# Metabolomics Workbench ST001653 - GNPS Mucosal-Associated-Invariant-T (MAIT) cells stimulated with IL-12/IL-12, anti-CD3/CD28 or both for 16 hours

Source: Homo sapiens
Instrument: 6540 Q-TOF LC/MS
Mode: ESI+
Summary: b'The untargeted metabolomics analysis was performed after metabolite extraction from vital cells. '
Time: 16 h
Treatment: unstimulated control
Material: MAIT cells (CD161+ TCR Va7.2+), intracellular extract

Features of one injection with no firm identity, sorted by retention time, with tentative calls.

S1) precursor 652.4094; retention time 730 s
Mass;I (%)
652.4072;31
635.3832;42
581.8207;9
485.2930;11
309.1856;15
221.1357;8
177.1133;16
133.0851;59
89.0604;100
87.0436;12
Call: [M+NH4]+ of C28H58O15, probably HO-PEG14-OH, OCCOCCOCCOCCOCCOCCOCCOCCOCCOCCOCCOCCOCCOCCO. This scan alone may not settle the call. (p = 0.78).
Peaks: 87.0436 = C4H7O2+; 89.0604 = C4H9O2+ (piece *CCOCCO); 133.0851 = C6H13O3+ (piece *CCOCCOCCO); 309.1856 = C21H25O2+; 635.3832 = C28H59O15+ (NH3 lost); 652.4072 = C28H62NO15+ (precursor)
Ranked candidates for C28H58O15 [M+NH4]+: 78% HO-PEG14-OH, OCCOCCOCCOCCOCCOCCOCCOCCOCCOCCOCCOCCOCCOCCO; 22% not listed

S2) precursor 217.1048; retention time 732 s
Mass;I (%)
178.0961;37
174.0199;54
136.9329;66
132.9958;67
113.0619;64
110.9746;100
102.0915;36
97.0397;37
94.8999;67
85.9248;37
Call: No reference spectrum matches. No confident formula. Low-mass fragments fit 97.0397 C4H5N2O+.

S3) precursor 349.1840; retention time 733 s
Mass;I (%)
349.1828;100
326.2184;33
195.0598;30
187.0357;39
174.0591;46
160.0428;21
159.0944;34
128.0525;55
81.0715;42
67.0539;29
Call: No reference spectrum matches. No confident formula. Low-mass fragments fit 67.0539 C5H7+.

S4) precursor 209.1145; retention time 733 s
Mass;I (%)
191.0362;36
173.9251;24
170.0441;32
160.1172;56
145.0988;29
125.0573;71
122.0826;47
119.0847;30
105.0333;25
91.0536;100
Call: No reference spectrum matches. No confident formula. Mass differences fit CH2O2 + H2O to 145.0988. Low-mass fragments fit 119.0847 C9H11+.

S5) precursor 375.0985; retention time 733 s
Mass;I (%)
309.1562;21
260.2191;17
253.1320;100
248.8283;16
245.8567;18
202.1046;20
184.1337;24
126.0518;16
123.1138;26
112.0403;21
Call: Ion C16H20N2NaO5S+, likely [M+Na]+ of C16H20N2O5S; structure open. This scan alone may not settle the call. (p = 0.84).
Peaks: 126.0518 = C4H9NNaO2+; 184.1337 = C10H18NO2+; 253.1320 = C14H18N2NaO+
Ranked candidates for C16H20N2O5S [M+Na]+: 43% Benzylpenicilloic acid, CC1(C)SC(C(NC(=O)Cc2ccccc2)C(=O)O)NC1C(=O)O; 8% CC(C)(S)C(NC=C(NC(=O)Cc1ccccc1)C(=O)O)C(=O)O; 4% CC1(C)C(C(=O)O)N2C(=O)C(NC(=O)Cc3ccccc3)C2[SH]1O; 45% not listed

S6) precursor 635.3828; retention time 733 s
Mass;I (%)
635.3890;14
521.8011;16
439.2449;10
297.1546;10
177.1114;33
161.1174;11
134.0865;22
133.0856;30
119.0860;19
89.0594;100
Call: [M+H]+ of C28H58O15, probably HO-PEG14-OH, OCCOCCOCCOCCOCCOCCOCCOCCOCCOCCOCCOCCOCCOCCO. Likely class: Organooxygen compounds. (p = 0.85).
Peaks: 89.0594 = C4H9O2+ (piece *CCOCCO); 119.0860 = C9H11+; 133.0856 = C6H13O3+ (piece *CCOCCOCCO); 161.1174 = C8H17O3+; 177.1114 = C8H17O4+ (piece *CCOCCOCCOCCO); 297.1546 = C12H25O8+; 635.3890 = C28H59O15+ (precursor)
Ranked candidates for C28H58O15 [M+H]+: 85% HO-PEG14-OH, OCCOCCOCCOCCOCCOCCOCCOCCOCCOCCOCCOCCOCCOCCO; 15% not listed

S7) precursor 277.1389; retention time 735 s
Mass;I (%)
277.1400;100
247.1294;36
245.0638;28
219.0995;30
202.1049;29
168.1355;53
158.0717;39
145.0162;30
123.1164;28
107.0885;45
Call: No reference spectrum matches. No confident formula. Mass differences fit CH2O to 247.1294. Low-mass fragments fit 123.1164 C9H15+.

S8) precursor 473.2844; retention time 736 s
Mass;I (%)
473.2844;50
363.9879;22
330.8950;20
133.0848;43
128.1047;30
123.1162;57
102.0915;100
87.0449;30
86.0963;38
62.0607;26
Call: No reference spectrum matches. No confident formula. Low-mass fragments fit 123.1162 C9H15+, 102.0915 C5H12NO+, 87.0449 C4H7O2+, 86.0963 C5H12N+, 62.0607 C2H8NO+.

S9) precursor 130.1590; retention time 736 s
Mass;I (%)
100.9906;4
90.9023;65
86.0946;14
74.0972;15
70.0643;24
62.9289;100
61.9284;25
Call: The ion is C8H20N+. Much of the strong signal is not assigned to this ion.

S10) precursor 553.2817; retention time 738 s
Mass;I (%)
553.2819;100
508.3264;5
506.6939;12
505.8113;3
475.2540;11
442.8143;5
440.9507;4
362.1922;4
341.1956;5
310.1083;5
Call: Tentative composition C23H46NaO13+. Another ion of the same compound would help confirm this.

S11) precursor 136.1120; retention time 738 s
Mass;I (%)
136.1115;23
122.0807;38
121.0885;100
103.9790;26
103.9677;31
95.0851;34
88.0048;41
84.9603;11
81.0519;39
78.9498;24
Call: The ion is C9H14N+. Much of the strong signal is not assigned to this ion.

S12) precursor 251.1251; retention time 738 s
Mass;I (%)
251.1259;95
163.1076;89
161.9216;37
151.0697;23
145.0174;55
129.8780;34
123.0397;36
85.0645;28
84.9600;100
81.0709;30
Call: Tentative composition C12H20NaO4+. This scan alone may not settle the call. Much of the strong signal is not assigned to this ion.

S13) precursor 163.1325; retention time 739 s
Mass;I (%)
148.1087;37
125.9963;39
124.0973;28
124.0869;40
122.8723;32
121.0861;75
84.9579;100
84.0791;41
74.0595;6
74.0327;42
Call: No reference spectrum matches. No confident formula. Mass differences fit C3H6 to 121.0861. Low-mass fragments fit 121.0861 C5H13O3+.

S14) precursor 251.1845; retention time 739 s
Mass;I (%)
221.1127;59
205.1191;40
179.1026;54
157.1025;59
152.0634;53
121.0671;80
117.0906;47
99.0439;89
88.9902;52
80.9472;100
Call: Tentative composition C12H27O5+. This spectrum alone may not be enough to confirm it. Much of the strong signal is not assigned to this ion.

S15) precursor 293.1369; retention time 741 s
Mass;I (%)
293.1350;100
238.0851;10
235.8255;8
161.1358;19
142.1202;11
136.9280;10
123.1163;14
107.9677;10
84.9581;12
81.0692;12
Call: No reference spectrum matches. No confident formula. Low-mass fragments fit 123.1163 C9H15+, 81.0692 C6H9+.

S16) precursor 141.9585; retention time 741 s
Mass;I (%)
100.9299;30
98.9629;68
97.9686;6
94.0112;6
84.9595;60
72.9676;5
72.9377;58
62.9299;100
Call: Reads as inorganic or metal-containing ion. (p = 0.80)

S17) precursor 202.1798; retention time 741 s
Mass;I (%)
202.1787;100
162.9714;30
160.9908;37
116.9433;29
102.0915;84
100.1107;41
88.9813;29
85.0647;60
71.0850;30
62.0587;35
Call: The ion is C11H24NO2+.

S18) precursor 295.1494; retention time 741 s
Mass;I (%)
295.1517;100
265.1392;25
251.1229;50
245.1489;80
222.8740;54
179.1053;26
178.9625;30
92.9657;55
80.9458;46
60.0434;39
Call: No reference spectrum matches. No confident formula. Mass differences fit CH2O to 265.1392. Low-mass fragments fit 60.0434 C2H6NO+.

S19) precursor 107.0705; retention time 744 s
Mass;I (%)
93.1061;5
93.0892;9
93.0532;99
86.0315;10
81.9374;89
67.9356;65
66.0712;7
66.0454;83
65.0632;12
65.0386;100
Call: Tentative composition C4H11O3+. This scan alone may not settle the call. Much of the strong signal is not assigned to this ion.

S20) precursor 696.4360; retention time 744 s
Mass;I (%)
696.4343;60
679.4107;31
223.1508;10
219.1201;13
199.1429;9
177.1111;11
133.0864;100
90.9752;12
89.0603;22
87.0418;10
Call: [M+NH4]+ of C30H62O16, probably HO-PEG15-OH, OCCOCCOCCOCCOCCOCCOCCOCCOCCOCCOCCOCCOCCOCCOCCO. (p = 0.85).
Peaks: 89.0603 = C4H9O2+ (piece *CCOCCO); 133.0864 = C6H13O3+ (piece *CCOCCOCCO); 177.1111 = C8H17O4+ (piece *CCOCCOCCOCCO); 679.4107 = C30H63O16+ (NH3 lost); 696.4343 = C30H66NO16+ (precursor)
Ranked candidates for C30H62O16 [M+NH4]+: 85% HO-PEG15-OH, OCCOCCOCCOCCOCCOCCOCCOCCOCCOCCOCCOCCOCCOCCOCCO; 15% not listed

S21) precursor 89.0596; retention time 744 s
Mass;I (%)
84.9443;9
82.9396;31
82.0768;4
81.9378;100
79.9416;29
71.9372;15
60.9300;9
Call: Tentative composition C4H9O2+. Another ion of the same compound would help confirm this. Much of the strong signal is not assigned to this ion.

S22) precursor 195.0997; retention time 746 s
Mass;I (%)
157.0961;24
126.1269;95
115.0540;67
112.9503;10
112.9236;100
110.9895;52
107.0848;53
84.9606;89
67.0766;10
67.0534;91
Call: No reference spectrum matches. No confident formula. Low-mass fragments fit 107.0848 C8H11+, 67.0534 C5H7+.

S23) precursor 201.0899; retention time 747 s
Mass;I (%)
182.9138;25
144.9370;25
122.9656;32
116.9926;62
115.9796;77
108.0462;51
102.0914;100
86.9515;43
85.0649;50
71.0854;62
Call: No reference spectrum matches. No confident formula. Low-mass fragments fit 85.0649 C5H9O+, 71.0854 C5H11+.

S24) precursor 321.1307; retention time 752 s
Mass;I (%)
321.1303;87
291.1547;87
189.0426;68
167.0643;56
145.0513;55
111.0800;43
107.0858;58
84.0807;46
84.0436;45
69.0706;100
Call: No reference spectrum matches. No confident formula. Low-mass fragments fit 107.0858 C8H11+, 84.0807 C5H10N+, 84.0436 C4H6NO+, 69.0706 C5H9+.

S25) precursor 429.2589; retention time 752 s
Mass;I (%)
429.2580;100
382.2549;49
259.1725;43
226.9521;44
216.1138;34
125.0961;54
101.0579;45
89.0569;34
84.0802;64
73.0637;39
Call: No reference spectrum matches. No confident formula. Low-mass fragments fit 84.0802 C5H10N+.

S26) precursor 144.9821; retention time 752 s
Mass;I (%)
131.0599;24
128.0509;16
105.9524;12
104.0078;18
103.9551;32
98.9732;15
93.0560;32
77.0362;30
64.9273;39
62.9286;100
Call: Reads as inorganic or metal-containing ion. This scan alone may not settle the call. (p = 0.78)

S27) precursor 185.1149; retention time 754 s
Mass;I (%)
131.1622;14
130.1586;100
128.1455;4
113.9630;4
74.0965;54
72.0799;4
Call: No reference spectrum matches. No confident formula. Low-mass fragments fit 74.0965 C4H12N+.

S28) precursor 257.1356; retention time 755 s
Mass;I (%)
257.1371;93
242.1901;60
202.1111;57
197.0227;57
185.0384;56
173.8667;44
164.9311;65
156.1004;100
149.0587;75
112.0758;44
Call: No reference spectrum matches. No confident formula. Low-mass fragments fit 112.0758 C6H10NO+.

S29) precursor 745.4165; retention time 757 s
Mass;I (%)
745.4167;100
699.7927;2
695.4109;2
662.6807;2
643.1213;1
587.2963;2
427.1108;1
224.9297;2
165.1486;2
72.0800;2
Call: Tentative composition C32H66NaO17+. Another ion of the same compound would help confirm this.

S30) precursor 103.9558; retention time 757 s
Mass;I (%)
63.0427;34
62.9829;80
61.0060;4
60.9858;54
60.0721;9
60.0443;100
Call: Reads as inorganic or metal-containing ion. This scan alone may not settle the call. (p = 0.76)

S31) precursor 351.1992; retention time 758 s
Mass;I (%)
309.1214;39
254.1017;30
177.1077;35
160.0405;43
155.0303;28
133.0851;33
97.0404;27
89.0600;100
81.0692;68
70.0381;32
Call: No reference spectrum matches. No confident formula. Low-mass fragments fit 97.0404 C4H5N2O+, 89.0600 C4H9O2+, 81.0692 C6H9+.

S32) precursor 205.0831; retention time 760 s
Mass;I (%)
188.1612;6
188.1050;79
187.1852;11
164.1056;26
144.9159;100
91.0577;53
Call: Tentative composition C10H14NaO3+. This scan alone may not settle the call. Much of the strong signal is not assigned to this ion.

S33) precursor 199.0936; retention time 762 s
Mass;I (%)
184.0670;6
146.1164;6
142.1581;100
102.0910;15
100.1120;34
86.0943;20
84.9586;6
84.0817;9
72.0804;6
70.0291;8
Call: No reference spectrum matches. No confident formula.

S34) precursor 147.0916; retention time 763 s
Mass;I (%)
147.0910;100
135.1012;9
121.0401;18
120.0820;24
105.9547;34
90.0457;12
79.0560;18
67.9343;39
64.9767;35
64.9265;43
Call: The ion is C9H11N2+. This scan alone may not settle the call. Much of the strong signal is not assigned to this ion.
